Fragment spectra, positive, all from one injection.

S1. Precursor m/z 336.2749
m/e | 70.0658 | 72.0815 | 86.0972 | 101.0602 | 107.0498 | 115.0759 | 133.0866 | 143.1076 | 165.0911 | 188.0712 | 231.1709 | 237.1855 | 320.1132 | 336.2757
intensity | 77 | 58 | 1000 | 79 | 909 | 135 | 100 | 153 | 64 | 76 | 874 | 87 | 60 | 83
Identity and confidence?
Small ions: 133.0866 C6H13O3+, 115.0759 C6H11O2+, 107.0498 C7H7O+, 101.0602 C5H9O2+, 86.0972 C5H12N+, 72.0815 C4H10N+, 70.0658 C4H8N+. Often a marker: 86.0972 (leucine or isoleucine immonium); isomers are possible. RT = 8.7 min

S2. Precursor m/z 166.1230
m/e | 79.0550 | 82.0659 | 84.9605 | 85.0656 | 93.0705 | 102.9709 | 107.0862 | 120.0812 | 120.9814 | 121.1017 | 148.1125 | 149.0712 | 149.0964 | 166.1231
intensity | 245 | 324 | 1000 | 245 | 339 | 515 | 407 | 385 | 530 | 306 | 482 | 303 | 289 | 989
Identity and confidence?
The ion is C10H16NO+. RT = 8.3 min.
Assigned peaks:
79.0550 C6H7+ loss of C4H9NO
82.0659 C5H8N+ loss of C5H8O
85.0656 C5H9O+ loss of C5H7N
93.0705 C7H9+ loss of C3H7NO
107.0862 C8H11+ loss of C2H5NO
120.0812 C8H10N+ loss of C2H6O
121.1017 C9H13+ loss of CH3NO
148.1125 C10H14N+ loss of H2O
149.0964 C10H13O+ loss of NH3
166.1231 precursor

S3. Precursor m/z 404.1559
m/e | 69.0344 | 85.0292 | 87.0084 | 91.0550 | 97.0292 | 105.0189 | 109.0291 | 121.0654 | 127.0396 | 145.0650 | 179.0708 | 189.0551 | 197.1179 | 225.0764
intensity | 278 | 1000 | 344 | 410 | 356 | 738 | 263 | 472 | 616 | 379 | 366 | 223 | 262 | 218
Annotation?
Tentatively O=C(O)CC(=O)OCC1OC(OCCc2ccc(O)cc2)C(O)C(O)C1O or a related isomer (C17H22O10, [M+NH4]+). RT = 8.7 min.
Assigned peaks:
69.0344 C4H5O+
85.0292 C4H5O2+
87.0084 C3H3O3+
91.0550 C7H7+
97.0292 C5H5O2+
105.0189 C3H5O4+
109.0291 C6H5O2+
121.0654 C8H9O+
127.0396 C6H7O3+
145.0650 C10H9O+
179.0708 C10H11O3+
189.0551 C11H9O3+
197.1179 C11H17O3+
225.0764 C11H13O5+ loss of C6H13NO5
Chance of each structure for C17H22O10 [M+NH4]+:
O=C(O)CC(=O)OCC1OC(OCCc2ccc(O)cc2)C(O)C(O)C1O: 0.23
O=C(O)CC(=O)OCC1OC(Oc2ccc(CCO)cc2)C(O)C(O)C1O (in silico): 0.04
other: 0.73

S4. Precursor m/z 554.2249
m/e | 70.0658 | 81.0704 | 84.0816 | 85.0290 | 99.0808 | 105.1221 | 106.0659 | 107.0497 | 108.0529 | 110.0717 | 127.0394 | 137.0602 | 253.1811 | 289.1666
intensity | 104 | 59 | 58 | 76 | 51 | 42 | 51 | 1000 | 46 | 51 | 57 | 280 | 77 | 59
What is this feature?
Ion formula probably C26H36NO12+. This scan alone may not settle the call. RT = 8.8 min.
Assigned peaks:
81.0704 C6H9+
85.0290 C4H5O2+
99.0808 C6H11O+
107.0497 C7H7O+
127.0394 C6H7O3+
137.0602 C8H9O2+
253.1811 C15H25O3+
289.1666 C14H25O6+

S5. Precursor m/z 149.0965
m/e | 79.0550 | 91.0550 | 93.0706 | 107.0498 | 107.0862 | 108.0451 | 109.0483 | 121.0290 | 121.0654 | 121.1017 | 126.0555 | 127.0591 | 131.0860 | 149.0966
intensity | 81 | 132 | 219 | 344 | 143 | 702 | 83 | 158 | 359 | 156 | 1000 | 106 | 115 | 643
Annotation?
The ion is C10H13O+. RT = 8.5 min

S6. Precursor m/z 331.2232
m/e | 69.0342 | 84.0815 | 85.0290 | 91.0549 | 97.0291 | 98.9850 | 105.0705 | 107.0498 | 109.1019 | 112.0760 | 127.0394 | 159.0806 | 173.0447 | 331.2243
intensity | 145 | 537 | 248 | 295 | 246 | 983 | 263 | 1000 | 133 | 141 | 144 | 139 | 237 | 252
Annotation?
Small ions: 127.0394 C6H7O3+, 112.0760 C6H10NO+, 109.1019 C8H13+, 107.0498 C7H7O+, 105.0705 C8H9+, 97.0291 C5H5O2+, 91.0549 C7H7+, 85.0290 C4H5O2+, 84.0815 C5H10N+, 69.0342 C4H5O+. Often a marker: 91.0549 (benzyl or tropylium), 84.0815 (lysine or pipecolate immonium); isomers are possible. RT = 9.1 min

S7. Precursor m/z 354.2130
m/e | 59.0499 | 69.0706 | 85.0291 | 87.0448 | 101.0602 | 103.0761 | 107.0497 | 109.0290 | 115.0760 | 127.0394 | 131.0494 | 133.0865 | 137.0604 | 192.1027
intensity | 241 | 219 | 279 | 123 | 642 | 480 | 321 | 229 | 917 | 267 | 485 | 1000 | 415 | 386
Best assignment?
Ion formula probably C15H32NO8+. RT = 8.6 min.
Assigned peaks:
59.0499 C3H7O+
69.0706 C5H9+
85.0291 C4H5O2+
87.0448 C4H7O2+
101.0602 C5H9O2+
103.0761 C5H11O2+
107.0497 C7H7O+
109.0290 C6H5O2+
115.0760 C6H11O2+
127.0394 C6H7O3+
131.0494 C9H7O+
133.0865 C6H13O3+
137.0604 C8H9O2+
192.1027 C11H14NO2+ loss of C4H18O6
Chance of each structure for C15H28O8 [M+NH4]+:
CCOC1OC(COC(=O)CCCCCO)C(OC)C(O)C1O: 0.07
O=C(O)CCCCCCCCOC1OC(CO)C(O)C(O)C1O (in silico): 0.03
other: 0.90

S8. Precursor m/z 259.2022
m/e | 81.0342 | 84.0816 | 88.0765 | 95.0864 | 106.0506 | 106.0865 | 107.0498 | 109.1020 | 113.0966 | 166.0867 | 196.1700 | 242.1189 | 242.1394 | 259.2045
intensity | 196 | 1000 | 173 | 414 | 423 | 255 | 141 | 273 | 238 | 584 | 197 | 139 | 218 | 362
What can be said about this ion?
Likely formula C13H26N2O3 ([M+H]+, ion C13H27N2O3+). RT = 9.0 min.
Assigned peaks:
81.0342 C5H5O+ loss of C8H22N2O2
84.0816 C5H10N+ loss of C8H17NO3
88.0765 C4H10NO+ loss of C9H17NO2
95.0864 C7H11+ loss of C6H16N2O3
106.0506 C3H8NO3+ loss of C10H19N
106.0865 C4H12NO2+ loss of C9H15NO
107.0498 C7H7O+ loss of C6H20N2O2
109.1020 C8H13+ loss of C5H14N2O3
113.0966 C7H13O+ loss of C6H14N2O2
196.1700 C12H22NO+ loss of CH5NO2
259.2045 precursor

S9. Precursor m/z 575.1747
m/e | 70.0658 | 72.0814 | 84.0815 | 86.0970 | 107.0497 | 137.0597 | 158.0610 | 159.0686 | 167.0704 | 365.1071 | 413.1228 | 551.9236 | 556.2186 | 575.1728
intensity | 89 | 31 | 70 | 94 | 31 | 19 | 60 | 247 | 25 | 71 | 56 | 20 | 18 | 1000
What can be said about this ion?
Neutral losses: C6H10O5 to 413.1228. Small ions: 107.0497 C7H7O+, 86.0970 C5H12N+, 84.0815 C5H10N+, 72.0814 C4H10N+, 70.0658 C4H8N+. Often a marker: 86.0970 (leucine or isoleucine immonium), 84.0815 (lysine or pipecolate immonium), 70.0658 (proline immonium); isomers are possible. RT = 8.4 min

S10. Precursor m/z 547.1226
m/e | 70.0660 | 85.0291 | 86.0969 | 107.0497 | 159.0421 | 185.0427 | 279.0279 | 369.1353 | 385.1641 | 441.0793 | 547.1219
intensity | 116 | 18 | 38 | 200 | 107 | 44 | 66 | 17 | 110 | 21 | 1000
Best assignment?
Small ions: 107.0497 C7H7O+, 86.0969 C5H12N+, 85.0291 C4H5O2+, 70.0660 C4H8N+. Often a marker: 86.0969 (leucine or isoleucine immonium), 70.0660 (proline immonium); isomers are possible. RT = 8.8 min

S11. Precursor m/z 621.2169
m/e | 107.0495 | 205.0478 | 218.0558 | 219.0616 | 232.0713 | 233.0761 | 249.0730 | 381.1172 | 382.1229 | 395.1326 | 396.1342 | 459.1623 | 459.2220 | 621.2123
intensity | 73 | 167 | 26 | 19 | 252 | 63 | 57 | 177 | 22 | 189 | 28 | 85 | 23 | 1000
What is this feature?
Small ions: 107.0495 C7H7O+. RT = 8.7 min

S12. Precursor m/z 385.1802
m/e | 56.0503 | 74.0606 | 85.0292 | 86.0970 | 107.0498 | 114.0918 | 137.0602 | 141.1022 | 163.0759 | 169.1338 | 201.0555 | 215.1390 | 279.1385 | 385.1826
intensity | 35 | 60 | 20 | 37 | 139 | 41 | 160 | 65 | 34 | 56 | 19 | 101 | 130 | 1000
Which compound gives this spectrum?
Formula candidates: C18H29N2O5S+ 0.09. Small ions: 114.0918 C6H12NO+, 107.0498 C7H7O+, 86.0970 C5H12N+, 85.0292 C4H5O2+, 74.0606 C3H8NO+, 56.0503 C3H6N+. Often a marker: 86.0970 (leucine or isoleucine immonium); isomers are possible. RT = 8.8 min

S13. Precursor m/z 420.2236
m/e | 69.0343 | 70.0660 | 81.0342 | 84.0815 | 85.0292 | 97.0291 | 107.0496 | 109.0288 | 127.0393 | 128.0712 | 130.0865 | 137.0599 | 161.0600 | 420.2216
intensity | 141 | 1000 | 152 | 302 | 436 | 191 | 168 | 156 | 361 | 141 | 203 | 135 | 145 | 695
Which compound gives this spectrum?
Small ions: 130.0865 C6H12NO2+, 128.0712 C6H10NO2+, 127.0393 C6H7O3+, 109.0288 C6H5O2+, 107.0496 C7H7O+, 97.0291 C5H5O2+, 85.0292 C4H5O2+, 84.0815 C5H10N+, 81.0342 C5H5O+, 70.0660 C4H8N+, 69.0343 C4H5O+. Often a marker: 84.0815 (lysine or pipecolate immonium), 70.0660 (proline immonium); isomers are possible. RT = 8.7 min

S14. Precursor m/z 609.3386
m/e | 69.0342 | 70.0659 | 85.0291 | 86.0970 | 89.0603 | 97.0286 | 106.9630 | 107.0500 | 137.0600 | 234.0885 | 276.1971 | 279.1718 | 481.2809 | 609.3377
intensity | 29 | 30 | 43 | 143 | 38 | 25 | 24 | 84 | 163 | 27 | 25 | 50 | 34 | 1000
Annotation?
Likely formula C27H50N6O7 ([M+K]+, ion C27H50KN6O7+). Likely class: Carboxylic acids and derivatives. Another ion of the same compound would help confirm this. RT = 8.9 min.
Assigned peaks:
69.0342 C4H5O+
70.0659 C4H8N+
85.0291 C4H5O2+
86.0970 C5H12N+
97.0286 C5H5O2+
107.0500 C7H7O+
137.0600 C8H9O2+
234.0885 C11H12N3O3+
276.1971 C17H26NO2+
609.3377 precursor

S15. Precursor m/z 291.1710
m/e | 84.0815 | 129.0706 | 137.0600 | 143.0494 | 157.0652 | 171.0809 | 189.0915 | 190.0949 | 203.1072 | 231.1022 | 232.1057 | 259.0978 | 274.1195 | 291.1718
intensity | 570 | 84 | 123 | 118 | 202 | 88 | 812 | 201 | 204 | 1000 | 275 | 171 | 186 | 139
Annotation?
Formula candidates: C16H23N2O3+ 0.49. Small ions: 171.0809 C12H11O+, 157.0652 C11H9O+, 143.0494 C10H7O+, 129.0706 C10H9+, 84.0815 C5H10N+. Often a marker: 84.0815 (lysine or pipecolate immonium); isomers are possible. RT = 8.5 min

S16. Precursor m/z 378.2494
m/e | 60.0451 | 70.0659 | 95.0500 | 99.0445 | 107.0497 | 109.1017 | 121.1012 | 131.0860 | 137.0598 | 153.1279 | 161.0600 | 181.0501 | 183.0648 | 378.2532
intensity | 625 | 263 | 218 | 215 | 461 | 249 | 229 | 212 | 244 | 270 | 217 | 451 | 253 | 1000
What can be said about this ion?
Small ions: 153.1279 C10H17O+, 131.0860 C10H11+, 109.1017 C8H13+, 107.0497 C7H7O+, 99.0445 C5H7O2+, 95.0500 C6H7O+, 70.0659 C4H8N+, 60.0451 C2H6NO+. Often a marker: 70.0659 (proline immonium); isomers are possible. RT = 8.6 min

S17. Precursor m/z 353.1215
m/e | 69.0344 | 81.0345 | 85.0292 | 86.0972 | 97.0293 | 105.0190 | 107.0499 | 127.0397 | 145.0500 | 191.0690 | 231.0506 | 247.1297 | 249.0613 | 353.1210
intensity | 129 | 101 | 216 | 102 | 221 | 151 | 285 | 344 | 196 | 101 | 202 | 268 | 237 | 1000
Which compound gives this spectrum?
Neutral losses: C6H10O5 to 191.0690. Small ions: 145.0500 C6H9O4+, 127.0397 C6H7O3+, 107.0499 C7H7O+, 105.0190 C3H5O4+, 97.0293 C5H5O2+, 86.0972 C5H12N+, 85.0292 C4H5O2+. Often a marker: 86.0972 (leucine or isoleucine immonium); isomers are possible. RT = 9.0 min

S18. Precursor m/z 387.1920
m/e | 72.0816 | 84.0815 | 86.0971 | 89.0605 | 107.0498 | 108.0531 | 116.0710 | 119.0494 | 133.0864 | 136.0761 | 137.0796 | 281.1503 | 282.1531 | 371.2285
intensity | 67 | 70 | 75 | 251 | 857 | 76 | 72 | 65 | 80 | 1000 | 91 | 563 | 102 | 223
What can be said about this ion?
Formula candidates: C21H27N2O5+ 0.67. Top candidate: [M+H]+ of C21H26N2O5. Assuming C21H27N2O5+: peaks explained: 281.1503 C14H21N2O4+, 136.0761 C8H10NO+, 119.0494 C8H7O+, 116.0710 C5H10NO2+, 107.0498 C7H7O+, 86.0971 C5H12N+, 84.0815 C5H10N+, 72.0816 C4H10N+. RT = 8.3 min

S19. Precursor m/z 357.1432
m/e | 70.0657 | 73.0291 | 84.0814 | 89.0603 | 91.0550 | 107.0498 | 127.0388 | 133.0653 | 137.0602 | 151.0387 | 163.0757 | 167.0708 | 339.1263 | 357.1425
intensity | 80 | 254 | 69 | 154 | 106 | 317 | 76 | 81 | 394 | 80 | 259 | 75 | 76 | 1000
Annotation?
Ion formula probably C17H22N2NaO5+. Another ion of the same compound would help confirm this. RT = 9.0 min.
Assigned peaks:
70.0657 C4H8N+
73.0291 C3H5O2+
84.0814 C5H10N+
91.0550 C7H7+
107.0498 C7H7O+
127.0388 C6H7O3+
133.0653 C9H9O+
137.0602 C8H9O2+
163.0757 C10H11O2+ loss of C7H11N2NaO3
167.0708 C9H11O3+ loss of C8H11N2NaO2
357.1425 precursor

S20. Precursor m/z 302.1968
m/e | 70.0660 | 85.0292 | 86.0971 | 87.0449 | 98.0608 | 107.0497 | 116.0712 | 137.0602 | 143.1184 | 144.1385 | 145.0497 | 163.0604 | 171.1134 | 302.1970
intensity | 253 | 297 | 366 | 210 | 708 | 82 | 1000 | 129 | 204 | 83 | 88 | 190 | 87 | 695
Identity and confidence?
Likely formula C15H27NO5 ([M+H]+, ion C15H28NO5+). RT = 8.6 min.
Assigned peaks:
70.0660 C4H8N+
85.0292 C4H5O2+
86.0971 C5H12N+
87.0449 C4H7O2+
98.0608 C5H8NO+
107.0497 C7H7O+ loss of C8H21NO4
116.0712 C5H10NO2+ loss of C10H18O3
137.0602 C8H9O2+ loss of C7H19NO3
144.1385 C8H18NO+ loss of C7H10O4
145.0497 C6H9O4+ loss of C9H19NO
163.0604 C6H11O5+ loss of C9H17N
302.1970 precursor

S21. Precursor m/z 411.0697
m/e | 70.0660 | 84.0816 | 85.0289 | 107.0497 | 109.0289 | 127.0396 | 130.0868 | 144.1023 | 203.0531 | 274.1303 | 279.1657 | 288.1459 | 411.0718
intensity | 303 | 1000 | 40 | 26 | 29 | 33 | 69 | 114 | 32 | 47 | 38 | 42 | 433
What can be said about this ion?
Small ions: 144.1023 C7H14NO2+, 130.0868 C6H12NO2+, 84.0816 C5H10N+, 70.0660 C4H8N+. Often a marker: 84.0816 (lysine or pipecolate immonium), 70.0660 (proline immonium); isomers are possible. RT = 8.8 min

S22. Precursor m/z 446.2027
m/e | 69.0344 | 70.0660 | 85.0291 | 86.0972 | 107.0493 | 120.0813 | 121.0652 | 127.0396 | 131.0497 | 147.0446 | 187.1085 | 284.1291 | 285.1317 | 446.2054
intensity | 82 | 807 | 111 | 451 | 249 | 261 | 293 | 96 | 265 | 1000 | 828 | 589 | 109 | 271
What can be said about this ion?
Small ions: 127.0396 C6H7O3+, 121.0652 C8H9O+, 120.0813 C8H10N+, 107.0493 C7H7O+, 86.0972 C5H12N+, 85.0291 C4H5O2+, 70.0660 C4H8N+. Often a marker: 120.0813 (phenylalanine immonium), 86.0972 (leucine or isoleucine immonium), 70.0660 (proline immonium); isomers are possible. RT = 8.7 min

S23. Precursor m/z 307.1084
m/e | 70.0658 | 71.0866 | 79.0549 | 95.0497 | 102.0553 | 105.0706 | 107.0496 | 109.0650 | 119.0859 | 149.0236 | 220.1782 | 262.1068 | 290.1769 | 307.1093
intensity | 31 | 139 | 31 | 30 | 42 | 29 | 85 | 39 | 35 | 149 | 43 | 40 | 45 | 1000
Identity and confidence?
Ion formula probably C18H15N2O3+. RT = 8.7 min.
Assigned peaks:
70.0658 C4H8N+
79.0549 C6H7+
95.0497 C6H7O+
102.0553 C4H8NO2+
105.0706 C8H9+
107.0496 C7H7O+
109.0650 C7H9O+ loss of C11H6N2O2
149.0236 C8H5O3+ loss of C10H10N2
307.1093 precursor

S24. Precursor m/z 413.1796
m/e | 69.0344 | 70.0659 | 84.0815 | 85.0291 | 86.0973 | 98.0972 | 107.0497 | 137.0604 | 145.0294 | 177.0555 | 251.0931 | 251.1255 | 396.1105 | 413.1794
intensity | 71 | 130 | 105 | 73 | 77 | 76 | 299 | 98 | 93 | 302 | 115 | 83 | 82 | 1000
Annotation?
Small ions: 137.0604 C8H9O2+, 107.0497 C7H7O+, 98.0972 C6H12N+, 86.0973 C5H12N+, 85.0291 C4H5O2+, 84.0815 C5H10N+, 70.0659 C4H8N+. Often a marker: 86.0973 (leucine or isoleucine immonium), 84.0815 (lysine or pipecolate immonium), 70.0659 (proline immonium); isomers are possible. RT = 9.0 min

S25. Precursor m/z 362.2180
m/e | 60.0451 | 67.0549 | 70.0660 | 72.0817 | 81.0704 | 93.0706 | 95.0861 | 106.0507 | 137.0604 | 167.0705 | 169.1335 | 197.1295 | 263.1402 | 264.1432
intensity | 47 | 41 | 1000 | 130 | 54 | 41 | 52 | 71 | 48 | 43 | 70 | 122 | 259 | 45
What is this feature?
Ion formula probably C17H32NO7+. This spectrum alone may not be enough to confirm it. RT = 8.7 min.
Assigned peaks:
60.0451 C2H6NO+
67.0549 C5H7+
70.0660 C4H8N+
72.0817 C4H10N+
81.0704 C6H9+
93.0706 C7H9+
95.0861 C7H11+
106.0507 C3H8NO3+
137.0604 C8H9O2+
167.0705 C9H11O3+ loss of C8H21NO4

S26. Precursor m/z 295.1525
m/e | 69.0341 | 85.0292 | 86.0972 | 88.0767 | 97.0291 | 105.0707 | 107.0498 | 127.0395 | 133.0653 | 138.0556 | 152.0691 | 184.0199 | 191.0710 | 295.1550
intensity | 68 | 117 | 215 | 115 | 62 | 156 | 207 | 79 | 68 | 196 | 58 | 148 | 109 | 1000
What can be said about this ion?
Small ions: 127.0395 C6H7O3+, 105.0707 C8H9+, 97.0291 C5H5O2+, 88.0767 C4H10NO+, 86.0972 C5H12N+, 85.0292 C4H5O2+, 69.0341 C4H5O+. Often a marker: 86.0972 (leucine or isoleucine immonium); isomers are possible. RT = 9.0 min

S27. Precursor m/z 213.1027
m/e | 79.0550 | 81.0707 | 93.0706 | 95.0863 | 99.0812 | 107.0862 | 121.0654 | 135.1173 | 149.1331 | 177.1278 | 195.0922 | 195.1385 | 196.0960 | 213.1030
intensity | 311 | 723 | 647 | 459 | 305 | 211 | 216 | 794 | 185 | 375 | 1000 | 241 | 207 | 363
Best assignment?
Likely formula C13H12N2O ([M+H]+, ion C13H13N2O+). RT = 8.7 min.
Assigned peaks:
79.0550 C6H7+ loss of C7H6N2O
81.0707 C6H9+ loss of C7H4N2O
93.0706 C7H9+ loss of C6H4N2O
121.0654 C8H9O+ loss of C5H4N2
195.0922 C13H11N2+ loss of H2O
213.1030 precursor
Chance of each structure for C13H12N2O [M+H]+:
Cordysinin C, CC(O)c1nccc2c1[nH]c1ccccc12: 0.10
1-(9H-pyrido[3,4-b]indol-3-yl)ethanol, CC(O)c1cc2c(cn1)[nH]c1ccccc12: 0.07
other: 0.83

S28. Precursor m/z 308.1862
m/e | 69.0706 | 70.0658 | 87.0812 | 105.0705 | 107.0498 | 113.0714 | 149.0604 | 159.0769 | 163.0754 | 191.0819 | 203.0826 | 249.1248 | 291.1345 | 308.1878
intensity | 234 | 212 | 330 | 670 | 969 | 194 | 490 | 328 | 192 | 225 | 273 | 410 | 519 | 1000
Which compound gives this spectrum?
Ion formula probably C17H26NO4+. RT = 8.6 min.
Assigned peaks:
69.0706 C5H9+
70.0658 C4H8N+
87.0812 C5H11O+
105.0705 C8H9+
107.0498 C7H7O+
149.0604 C9H9O2+ loss of C8H17NO2
163.0754 C10H11O2+ loss of C7H15NO2
308.1878 precursor

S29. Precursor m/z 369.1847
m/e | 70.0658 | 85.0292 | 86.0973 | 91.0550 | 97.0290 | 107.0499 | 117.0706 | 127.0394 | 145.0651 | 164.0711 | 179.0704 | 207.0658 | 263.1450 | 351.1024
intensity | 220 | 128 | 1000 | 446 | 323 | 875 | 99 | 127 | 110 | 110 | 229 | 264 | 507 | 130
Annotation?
Small ions: 145.0651 C10H9O+, 127.0394 C6H7O3+, 117.0706 C9H9+, 107.0499 C7H7O+, 97.0290 C5H5O2+, 91.0550 C7H7+, 86.0973 C5H12N+, 85.0292 C4H5O2+, 70.0658 C4H8N+. Often a marker: 91.0550 (benzyl or tropylium), 86.0973 (leucine or isoleucine immonium), 70.0658 (proline immonium); isomers are possible. RT = 8.4 min

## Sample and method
Source: Cyrtopodium glutiniferum
MS platform: Q Exactive Plus
Preparation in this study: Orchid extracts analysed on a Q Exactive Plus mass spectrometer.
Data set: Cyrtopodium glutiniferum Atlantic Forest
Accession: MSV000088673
